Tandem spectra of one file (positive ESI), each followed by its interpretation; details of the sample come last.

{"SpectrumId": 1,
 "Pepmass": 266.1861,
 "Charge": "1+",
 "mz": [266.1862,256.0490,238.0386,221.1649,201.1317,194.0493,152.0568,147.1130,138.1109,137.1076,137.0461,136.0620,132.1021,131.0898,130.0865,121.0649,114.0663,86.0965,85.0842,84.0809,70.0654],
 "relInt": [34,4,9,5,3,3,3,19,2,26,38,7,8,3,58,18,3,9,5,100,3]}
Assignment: Fragments with one fitting formula: 147.1130 C6H15N2O2+, 137.1076 C8H13N2+, 132.1021 C6H14NO2+, 130.0865 C6H12NO2+, 121.0649 C8H9O+, 86.0965 C5H12N+, 84.0809 C5H10N+. Possible markers: 84.0809 (lysine or pipecolate immonium). Observed at 0.3 min.

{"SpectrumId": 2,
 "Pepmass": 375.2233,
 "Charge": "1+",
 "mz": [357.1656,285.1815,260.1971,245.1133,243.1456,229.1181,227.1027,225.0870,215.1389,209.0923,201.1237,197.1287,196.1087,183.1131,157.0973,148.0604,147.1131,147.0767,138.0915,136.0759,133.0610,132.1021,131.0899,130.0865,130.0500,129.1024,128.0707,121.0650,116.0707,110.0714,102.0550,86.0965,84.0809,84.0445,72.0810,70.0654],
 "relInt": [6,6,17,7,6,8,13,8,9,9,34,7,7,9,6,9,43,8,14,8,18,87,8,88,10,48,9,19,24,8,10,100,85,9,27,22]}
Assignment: Ion C16H31N4O6+, likely [M+H]+ of C16H30N4O6; structure open. Observed at 0.4 min.
Fragment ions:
  70.0654 C4H8N+
  72.0810 C4H10N+
  84.0445 C4H6NO+
  84.0809 C5H10N+
  86.0965 C5H12N+
  102.0550 C4H8NO2+
  110.0714 C5H8N3+
  116.0707 C5H10NO2+
  121.0650 C8H9O+
  128.0707 C6H10NO2+
  129.1024 C6H13N2O+
  130.0500 C5H8NO3+
  130.0865 C6H12NO2+
  132.1021 C6H14NO2+
  133.0610 C4H9N2O3+
  136.0759 C8H10NO+
  138.0915 C8H12NO+
  147.0767 C5H11N2O3+
  147.1131 C6H15N2O2+
  148.0604 C5H10NO4+
  157.0973 C7H13N2O2+
  183.1131 C9H15N2O2+
  196.1087 C9H14N3O2+
  197.1287 C10H17N2O2+
  201.1237 C9H17N2O3+
  215.1389 C10H19N2O3+
  227.1027 C10H15N2O4+
  229.1181 C10H17N2O4+
  243.1456 C10H19N4O3+
  245.1133 C10H17N2O5+
  260.1971 C12H26N3O3+
  285.1815 C14H25N2O4+

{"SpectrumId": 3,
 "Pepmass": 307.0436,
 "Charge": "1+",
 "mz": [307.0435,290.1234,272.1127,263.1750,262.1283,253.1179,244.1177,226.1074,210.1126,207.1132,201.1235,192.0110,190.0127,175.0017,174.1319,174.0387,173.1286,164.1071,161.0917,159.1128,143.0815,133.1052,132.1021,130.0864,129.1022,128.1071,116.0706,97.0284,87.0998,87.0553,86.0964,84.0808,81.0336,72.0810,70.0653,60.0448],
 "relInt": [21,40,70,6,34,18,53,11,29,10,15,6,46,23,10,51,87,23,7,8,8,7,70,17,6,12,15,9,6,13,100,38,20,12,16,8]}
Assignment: Tentative composition C10H12KN4O5+. Another ion of the same compound would help confirm this. Much of the strong signal is not assigned to this ion. Observed at 0.4 min.

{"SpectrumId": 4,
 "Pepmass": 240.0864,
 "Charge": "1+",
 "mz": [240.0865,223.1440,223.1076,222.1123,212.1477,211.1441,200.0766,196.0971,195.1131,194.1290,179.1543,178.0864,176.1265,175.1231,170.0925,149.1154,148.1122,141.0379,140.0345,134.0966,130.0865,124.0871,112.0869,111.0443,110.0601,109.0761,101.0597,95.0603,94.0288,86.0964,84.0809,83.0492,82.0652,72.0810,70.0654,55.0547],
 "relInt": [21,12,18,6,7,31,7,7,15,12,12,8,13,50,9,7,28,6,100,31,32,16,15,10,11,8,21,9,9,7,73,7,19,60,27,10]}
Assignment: Ion C11H14NO5+, likely [M+H]+ of C11H13NO5; structure open. Observed at 0.4 min.
Fragment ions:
  55.0547 C4H7+
  70.0654 C4H8N+
  72.0810 C4H10N+
  82.0652 C5H8N+
  83.0492 C5H7O+
  84.0809 C5H10N+
  94.0288 C5H4NO+
  101.0597 C5H9O2+
  110.0601 C6H8NO+
  111.0443 C6H7O2+
  134.0966 C9H12N+
  140.0345 C6H6NO3+
  178.0864 C10H12NO2+
  196.0971 C10H14NO3+
  240.0865 precursor

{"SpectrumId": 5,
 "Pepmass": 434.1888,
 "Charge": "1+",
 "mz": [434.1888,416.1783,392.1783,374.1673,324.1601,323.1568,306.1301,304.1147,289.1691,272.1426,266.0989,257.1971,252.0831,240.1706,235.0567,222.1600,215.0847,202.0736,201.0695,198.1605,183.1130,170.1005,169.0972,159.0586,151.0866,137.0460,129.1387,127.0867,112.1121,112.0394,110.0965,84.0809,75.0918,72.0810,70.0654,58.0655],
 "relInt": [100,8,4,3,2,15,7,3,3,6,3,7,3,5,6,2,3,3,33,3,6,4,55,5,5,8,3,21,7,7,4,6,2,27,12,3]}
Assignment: Ion C17H32N5O4S2+, likely [M+H]+ of C17H31N5O4S2; structure open. Likely class: Carboxylic acids and derivatives. Observed at 0.4 min.
Fragment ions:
  58.0655 C3H8N+
  70.0654 C4H8N+
  72.0810 C4H10N+
  75.0918 C3H11N2+
  84.0809 C5H10N+
  110.0965 C7H12N+
  112.0394 C5H6NO2+
  112.1121 C7H14N+
  127.0867 C6H11N2O+
  129.1387 C7H17N2+
  151.0866 C8H11N2O+
  159.0586 C6H11N2OS+
  169.0972 C8H13N2O2+
  183.1130 C9H15N2O2+
  198.1605 C10H20N3O+
  222.1600 C12H20N3O+
  235.0567 C8H15N2O2S2+
  240.1706 C12H22N3O2+
  252.0831 C8H18N3O2S2+
  257.1971 C12H25N4O2+
  266.0989 C9H20N3O2S2+
  272.1426 C12H22N3O2S+
  289.1691 C12H25N4O2S+
  304.1147 C12H22N3O2S2+
  306.1301 C12H24N3O2S2+
  323.1568 C12H27N4O2S2+
  374.1673 C15H28N5O2S2+
  392.1783 C15H30N5O3S2+
  416.1783 C17H30N5O3S2+
  434.1888 precursor

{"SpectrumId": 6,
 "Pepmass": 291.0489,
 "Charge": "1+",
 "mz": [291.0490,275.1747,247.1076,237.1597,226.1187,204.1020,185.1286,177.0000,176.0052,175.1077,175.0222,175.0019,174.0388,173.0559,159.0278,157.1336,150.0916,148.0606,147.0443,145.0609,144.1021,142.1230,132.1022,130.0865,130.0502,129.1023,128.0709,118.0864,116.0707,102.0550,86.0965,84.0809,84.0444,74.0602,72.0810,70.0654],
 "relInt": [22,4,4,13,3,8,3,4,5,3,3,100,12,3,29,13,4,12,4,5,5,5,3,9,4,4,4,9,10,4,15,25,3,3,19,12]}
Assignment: Tentatively Deoxyinosine, O=c1[nH]cnc2c1ncn2C1CC(O)C(CO)O1 or a related isomer (C10H12N4O4, [M+K]+). Another ion of the same compound would help confirm this. Observed at 0.4 min.
Fragment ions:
  70.0654 C4H8N+
  72.0810 C4H10N+
  84.0809 C5H10N+
  116.0707 C5H10NO2+
  128.0709 C6H10NO2+
  145.0609 C5H9N2O3+
  148.0606 C5H10NO4+
  174.0388 C4H6N4O4+•
  291.0490 precursor

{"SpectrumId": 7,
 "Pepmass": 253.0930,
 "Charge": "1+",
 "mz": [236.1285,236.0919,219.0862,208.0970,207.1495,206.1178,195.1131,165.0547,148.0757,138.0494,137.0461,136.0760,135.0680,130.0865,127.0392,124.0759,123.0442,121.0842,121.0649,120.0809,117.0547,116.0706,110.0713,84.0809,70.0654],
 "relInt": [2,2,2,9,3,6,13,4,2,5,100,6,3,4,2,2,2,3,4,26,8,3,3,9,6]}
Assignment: Likely Deoxyinosine, O=c1[nH]cnc2c1ncn2C1CC(O)C(CO)O1 or a close isomer (C10H12N4O4, [M+H]+). Likely class: Purine nucleosides. Observed at 0.4 min.
Possible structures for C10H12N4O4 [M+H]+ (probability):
  Deoxyinosine, O=c1[nH]cnc2c1ncn2C1CC(O)C(CO)O1 (0.36)
  other (0.64)
Fragment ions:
  70.0654 C4H8N+
  84.0809 C5H10N+
  117.0547 C5H9O3+
  120.0809 C8H10N+
  121.0649 C8H9O+
  136.0760 C8H10NO+
  137.0461 C5H5N4O+

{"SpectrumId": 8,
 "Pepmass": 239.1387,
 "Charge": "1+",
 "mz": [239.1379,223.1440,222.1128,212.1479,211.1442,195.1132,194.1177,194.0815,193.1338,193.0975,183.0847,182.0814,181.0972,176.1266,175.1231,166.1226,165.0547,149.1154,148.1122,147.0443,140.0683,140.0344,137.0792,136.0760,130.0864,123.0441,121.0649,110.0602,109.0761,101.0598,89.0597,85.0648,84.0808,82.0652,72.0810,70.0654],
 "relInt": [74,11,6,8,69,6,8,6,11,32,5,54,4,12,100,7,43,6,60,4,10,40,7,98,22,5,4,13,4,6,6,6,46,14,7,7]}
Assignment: Tentative composition C12H19N2O3+. A better scan would help confirm this. Observed at 0.4 min.
Possible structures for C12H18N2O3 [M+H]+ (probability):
  2-amino-6-(2-methyl-4-oxopyridin-1-yl)hexanoic acid, Cc1cc(=O)ccn1CCCCC(N)C(=O)O (0.10)
  NC(CCCCNc1ccc(O)cc1)C(=O)O (in silico) (0.07)
  other (0.83)
Fragment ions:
  70.0654 C4H8N+
  72.0810 C4H10N+
  82.0652 C5H8N+
  84.0808 C5H10N+
  85.0648 C5H9O+
  101.0598 C5H9O2+
  110.0602 C6H8NO+
  123.0441 C7H7O2+
  130.0864 C6H12NO2+
  136.0760 C8H10NO+
  140.0344 C6H6NO3+
  147.0443 C9H7O2+
  148.1122 C10H14N+
  165.0547 C9H9O3+
  166.1226 C10H16NO+
  175.1231 C11H15N2+
  181.0972 C9H13N2O2+
  182.0814 C9H12NO3+
  193.0975 C10H13N2O2+
  193.1338 C11H17N2O+
  194.0815 C10H12NO3+
  194.1177 C11H16NO2+
  195.1132 C10H15N2O2+
  211.1442 C11H19N2O2+
  222.1128 C12H16NO3+
  239.1379 precursor

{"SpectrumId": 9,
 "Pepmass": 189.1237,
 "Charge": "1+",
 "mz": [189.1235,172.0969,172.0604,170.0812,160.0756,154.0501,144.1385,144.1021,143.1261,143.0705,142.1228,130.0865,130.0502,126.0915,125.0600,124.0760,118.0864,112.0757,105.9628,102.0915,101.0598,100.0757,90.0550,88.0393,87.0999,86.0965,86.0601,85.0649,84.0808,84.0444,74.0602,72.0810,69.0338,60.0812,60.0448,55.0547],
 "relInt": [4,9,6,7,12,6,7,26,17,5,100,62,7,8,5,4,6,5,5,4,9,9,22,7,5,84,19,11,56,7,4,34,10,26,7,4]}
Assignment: Ion C8H17N2O3+, likely [M+H]+ of C8H16N2O3; structure open. Likely class: Carboxylic acids and derivatives. A better scan would help confirm this. Observed at 0.4 min.
Possible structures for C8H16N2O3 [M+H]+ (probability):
  N-alpha-acetyllysine, CC(=O)NC(CCCCN)C(=O)O (0.25)
  4-(3-aminobutanoylamino)butanoic acid, CC(N)CC(=O)NCCCC(=O)O (0.04)
  other (0.71)
Fragment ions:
  60.0448 C2H6NO+
  60.0812 C3H10N+
  69.0338 C4H5O+
  72.0810 C4H10N+
  84.0444 C4H6NO+
  84.0808 C5H10N+
  85.0649 C5H9O+
  86.0601 C4H8NO+
  86.0965 C5H12N+
  88.0393 C3H6NO2+
  90.0550 C3H8NO2+
  100.0757 C5H10NO+
  101.0598 C5H9O2+
  102.0915 C5H12NO+
  112.0757 C6H10NO+
  118.0864 C5H12NO2+
  124.0760 C7H10NO+
  125.0600 C7H9O2+
  126.0915 C7H12NO+
  130.0502 C5H8NO3+
  130.0865 C6H12NO2+
  143.0705 C7H11O3+
  144.1021 C7H14NO2+
  172.0969 C8H14NO3+
  189.1235 precursor

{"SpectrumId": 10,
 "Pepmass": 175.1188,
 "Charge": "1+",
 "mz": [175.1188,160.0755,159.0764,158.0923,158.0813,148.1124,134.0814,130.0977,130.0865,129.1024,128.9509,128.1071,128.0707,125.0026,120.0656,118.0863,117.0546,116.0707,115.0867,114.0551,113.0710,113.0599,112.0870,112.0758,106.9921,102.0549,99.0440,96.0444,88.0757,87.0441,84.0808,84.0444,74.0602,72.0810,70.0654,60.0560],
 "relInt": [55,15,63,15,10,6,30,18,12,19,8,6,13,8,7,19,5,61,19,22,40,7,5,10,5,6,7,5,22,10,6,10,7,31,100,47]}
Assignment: [M+H]+ of C6H14N4O2, probably Arginine, NC(N)=NCCCC(N)C(=O)O. Likely class: Carboxylic acids and derivatives. Observed at 0.4 min.
Possible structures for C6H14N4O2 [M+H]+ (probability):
  Arginine, NC(N)=NCCCC(N)C(=O)O (0.88)
  other (0.12)
Fragment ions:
  70.0654 C4H8N+
  72.0810 C4H10N+
  74.0602 C3H8NO+
  84.0444 C4H6NO+
  84.0808 C5H10N+
  87.0441 C4H7O2+
  88.0757 C4H10NO+
  96.0444 C5H6NO+
  102.0549 C4H8NO2+ (piece *CCC(N)C(=O)O)
  112.0870 C5H10N3+
  113.0710 C5H9N2O+
  114.0551 C5H8NO2+
  115.0867 C5H11N2O+
  116.0707 C5H10NO2+ (piece *CCCC(N)C(=O)O)
  118.0863 C5H12NO2+ (piece *CCCC(N)C(=O)O)
  130.0977 C5H12N3O+
  158.0923 C6H12N3O2+
  175.1188 precursor

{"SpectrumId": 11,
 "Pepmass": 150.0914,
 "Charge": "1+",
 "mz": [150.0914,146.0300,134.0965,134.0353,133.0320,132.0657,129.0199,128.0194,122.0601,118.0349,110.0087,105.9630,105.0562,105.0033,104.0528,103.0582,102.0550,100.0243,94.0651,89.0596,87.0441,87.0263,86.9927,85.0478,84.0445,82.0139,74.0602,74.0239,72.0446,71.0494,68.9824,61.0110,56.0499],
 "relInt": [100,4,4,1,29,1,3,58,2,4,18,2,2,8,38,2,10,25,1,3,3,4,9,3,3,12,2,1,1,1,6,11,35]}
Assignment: Tentative composition C9H12NO+. Another ion of the same compound would help confirm this. Much of the strong signal is not assigned to this ion. Observed at 0.5 min.

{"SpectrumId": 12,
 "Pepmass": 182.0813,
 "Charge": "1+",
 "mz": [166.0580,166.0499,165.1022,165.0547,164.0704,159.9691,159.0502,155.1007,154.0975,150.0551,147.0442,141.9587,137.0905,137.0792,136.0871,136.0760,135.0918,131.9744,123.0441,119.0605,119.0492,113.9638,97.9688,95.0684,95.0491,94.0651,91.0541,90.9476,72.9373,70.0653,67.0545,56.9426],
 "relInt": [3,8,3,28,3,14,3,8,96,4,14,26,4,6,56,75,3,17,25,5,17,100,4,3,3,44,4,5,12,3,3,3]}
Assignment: Tentative composition C9H12NO3+. Possibly formed in the source. Observed at 0.5 min.

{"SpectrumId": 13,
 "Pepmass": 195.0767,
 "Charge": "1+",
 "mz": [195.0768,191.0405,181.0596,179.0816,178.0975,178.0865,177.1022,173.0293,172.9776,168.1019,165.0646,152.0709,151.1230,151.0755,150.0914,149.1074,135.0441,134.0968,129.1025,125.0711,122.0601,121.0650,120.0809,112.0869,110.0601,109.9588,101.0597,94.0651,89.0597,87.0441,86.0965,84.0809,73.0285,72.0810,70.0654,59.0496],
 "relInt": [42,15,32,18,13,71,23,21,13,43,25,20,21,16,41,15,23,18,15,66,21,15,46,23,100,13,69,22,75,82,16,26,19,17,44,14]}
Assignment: Tentative composition C9H11N2O3+. Observed at 0.5 min.

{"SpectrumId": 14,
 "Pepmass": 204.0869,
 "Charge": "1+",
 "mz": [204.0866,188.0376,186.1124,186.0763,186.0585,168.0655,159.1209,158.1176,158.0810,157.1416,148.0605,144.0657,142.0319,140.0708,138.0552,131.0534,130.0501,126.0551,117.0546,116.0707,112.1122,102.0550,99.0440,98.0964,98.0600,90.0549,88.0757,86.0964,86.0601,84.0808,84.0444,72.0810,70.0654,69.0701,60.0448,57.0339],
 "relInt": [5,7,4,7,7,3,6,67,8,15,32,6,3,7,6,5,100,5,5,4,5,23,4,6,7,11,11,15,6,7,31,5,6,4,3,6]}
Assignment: Tentatively 2-(propanoylamino)pentanedioic acid, CCC(=O)NC(CCC(=O)O)C(=O)O or a related isomer (C8H13NO5, [M+H]+). Likely class: Carboxylic acids and derivatives. Observed at 0.5 min.
Possible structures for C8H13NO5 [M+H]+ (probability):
  2-(propanoylamino)pentanedioic acid, CCC(=O)NC(CCC(=O)O)C(=O)O (0.42)
  other (0.58)
Fragment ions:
  57.0339 C3H5O+
  70.0654 C4H8N+
  72.0810 C4H10N+
  84.0444 C4H6NO+
  84.0808 C5H10N+
  86.0601 C4H8NO+
  86.0964 C5H12N+
  88.0757 C4H10NO+
  90.0549 C3H8NO2+
  98.0600 C5H8NO+
  98.0964 C6H12N+
  99.0440 C5H7O2+
  102.0550 C4H8NO2+
  117.0546 C5H9O3+
  126.0551 C6H8NO2+
  130.0501 C5H8NO3+
  138.0552 C7H8NO2+
  140.0708 C7H10NO2+
  144.0657 C6H10NO3+
  148.0605 C5H10NO4+
  158.0810 C7H12NO3+
  186.0763 C8H12NO4+
  204.0866 precursor

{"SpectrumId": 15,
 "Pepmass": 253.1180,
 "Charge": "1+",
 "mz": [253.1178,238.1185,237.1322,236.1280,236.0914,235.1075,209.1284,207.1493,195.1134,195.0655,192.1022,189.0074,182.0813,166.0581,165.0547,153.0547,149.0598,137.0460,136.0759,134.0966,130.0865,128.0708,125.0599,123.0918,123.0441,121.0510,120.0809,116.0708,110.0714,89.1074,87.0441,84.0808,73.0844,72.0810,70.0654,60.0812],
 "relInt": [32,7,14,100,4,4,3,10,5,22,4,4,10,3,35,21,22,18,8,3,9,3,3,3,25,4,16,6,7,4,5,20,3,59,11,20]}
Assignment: The ion is C12H17N2O4+. Observed at 0.5 min.
Fragment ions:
  60.0812 C3H10N+
  70.0654 C4H8N+
  72.0810 C4H10N+
  84.0808 C5H10N+
  87.0441 C4H7O2+
  116.0708 C5H10NO2+
  120.0809 C8H10N+
  123.0441 C7H7O2+
  130.0865 C6H12NO2+
  136.0759 C8H10NO+
  149.0598 C9H9O2+
  153.0547 C8H9O3+
  165.0547 C9H9O3+
  182.0813 C9H12NO3+
  192.1022 C11H14NO2+
  195.0655 C10H11O4+
  195.1134 C10H15N2O2+
  235.1075 C12H15N2O3+
  236.0914 C12H14NO4+
  253.1178 precursor

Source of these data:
Organism or sample type: Homo sapiens
Mass spectrometer: Q Exactive
Study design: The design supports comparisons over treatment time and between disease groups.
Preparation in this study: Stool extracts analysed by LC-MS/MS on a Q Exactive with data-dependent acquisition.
Material: feces
Clinical group: Crohn's disease
Time: week 4
Title: Untargeted Metabolomics Samples UCSD
Tags: untargeted metabolomics, LCMS
